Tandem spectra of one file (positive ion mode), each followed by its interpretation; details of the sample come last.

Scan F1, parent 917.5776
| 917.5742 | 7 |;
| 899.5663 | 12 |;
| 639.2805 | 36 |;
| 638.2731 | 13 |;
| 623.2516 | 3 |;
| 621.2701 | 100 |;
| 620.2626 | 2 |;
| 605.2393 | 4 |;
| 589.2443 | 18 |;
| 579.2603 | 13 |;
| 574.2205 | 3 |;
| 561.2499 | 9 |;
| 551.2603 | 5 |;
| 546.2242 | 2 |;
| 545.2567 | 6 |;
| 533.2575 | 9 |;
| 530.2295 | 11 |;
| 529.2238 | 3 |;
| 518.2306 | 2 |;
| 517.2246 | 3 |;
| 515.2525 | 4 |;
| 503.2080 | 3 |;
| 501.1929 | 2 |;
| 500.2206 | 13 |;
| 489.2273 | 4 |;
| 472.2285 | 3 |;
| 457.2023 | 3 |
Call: Best ion formula, uncertain: C56H77N4O7+. Eluted at 10.5 min.
Peak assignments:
- 500.2206 = C34H30NO3+
- 561.2499 = C34H33N4O4+
- 579.2603 = C34H35N4O5+
- 589.2443 = C35H33N4O5+
- 621.2701 = C36H37N4O6+
- 638.2731 = C36H38N4O7+•
- 639.2805 = C36H39N4O7+
- 899.5663 = C56H75N4O6+ loss of H2O
- 917.5742 = precursor

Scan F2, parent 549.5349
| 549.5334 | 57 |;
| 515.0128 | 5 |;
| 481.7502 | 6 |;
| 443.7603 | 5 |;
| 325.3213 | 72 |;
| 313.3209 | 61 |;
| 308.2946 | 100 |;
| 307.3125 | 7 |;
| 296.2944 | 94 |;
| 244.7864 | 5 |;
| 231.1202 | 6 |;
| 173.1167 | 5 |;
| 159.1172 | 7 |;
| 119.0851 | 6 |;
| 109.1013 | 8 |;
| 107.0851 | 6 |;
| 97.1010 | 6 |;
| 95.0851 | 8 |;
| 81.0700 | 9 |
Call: Best ion formula, uncertain: C35H69N2O2+. Eluted at 10.6 min.
Peak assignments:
- 81.0700 = C6H9+
- 95.0851 = C7H11+
- 97.1010 = C7H13+
- 107.0851 = C8H11+
- 109.1013 = C8H13+
- 119.0851 = C9H11+
- 159.1172 = C12H15+
- 296.2944 = C19H38NO+
- 308.2946 = C20H38NO+
- 313.3209 = C19H41N2O+
- 325.3213 = C20H41N2O+
- 549.5334 = precursor

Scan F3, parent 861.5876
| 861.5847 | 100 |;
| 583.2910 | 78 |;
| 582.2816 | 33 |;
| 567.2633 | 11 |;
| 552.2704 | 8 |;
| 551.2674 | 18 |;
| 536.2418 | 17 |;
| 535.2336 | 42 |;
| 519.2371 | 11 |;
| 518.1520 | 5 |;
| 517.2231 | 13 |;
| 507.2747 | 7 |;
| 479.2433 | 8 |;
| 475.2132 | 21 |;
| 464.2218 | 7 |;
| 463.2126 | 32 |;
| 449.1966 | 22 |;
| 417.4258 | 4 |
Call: Best ion formula, uncertain: C54H77N4O5+. Eluted at 12.1 min.
Ranked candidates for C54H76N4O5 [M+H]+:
- CCc1c(C)c2[nH]c1=Cc1[nH]c3c(c1C)C(=O)C(C(=O)OC)C3=C1NC(=Cc3[nH]c(c(C)c3C)C=2)C(C)C1CCC(=O)OCC=C(C)CCCC(C)CCCC(C)CCCC(C)C: 0.09
- CCC1c2cc3cc4c([nH]3)c(c3nc(cc5[nH]c(cc(n2)C1C)c(C(C)=O)c5C)C(C)C3CCC(=O)OCC=C(C)CCCC(C)CCCC(C)CCCC(C)C)C(C(=O)OC)C4: 0.03
- C=Cc1c2[nH]c(c1C)C=C1NC(C3=c4[nH]c(c(C)c4=C(O)C3C(=O)OC)C=c3[nH]c(c(C)c3CC)=C2)C(CCC(=O)OCC=C(C)CCCC(C)CCCC(C)CCCCC)C1C: 0.03
- none of these: 0.85
Peak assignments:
- 449.1966 = C28H25N4O2+
- 463.2126 = C29H27N4O2+
- 464.2218 = C31H30NO3+
- 475.2132 = C30H27N4O2+
- 479.2433 = C30H31N4O2+
- 507.2747 = C32H35N4O2+
- 517.2231 = C34H31NO4+•
- 519.2371 = C32H31N4O3+
- 535.2336 = C32H31N4O4+
- 536.2418 = C34H34NO5+
- 582.2816 = C34H38N4O5+•
- 583.2910 = C34H39N4O5+
- 861.5847 = precursor

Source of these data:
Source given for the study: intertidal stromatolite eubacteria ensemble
MS platform: Q Exactive
Preparation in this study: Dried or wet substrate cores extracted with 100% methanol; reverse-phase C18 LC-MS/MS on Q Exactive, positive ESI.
Time: day 1
Method: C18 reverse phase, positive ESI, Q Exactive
Extract: methanol (100%)
Core depth: top
Material: stromatolite substrate core
Setting: Middle of pool
Study: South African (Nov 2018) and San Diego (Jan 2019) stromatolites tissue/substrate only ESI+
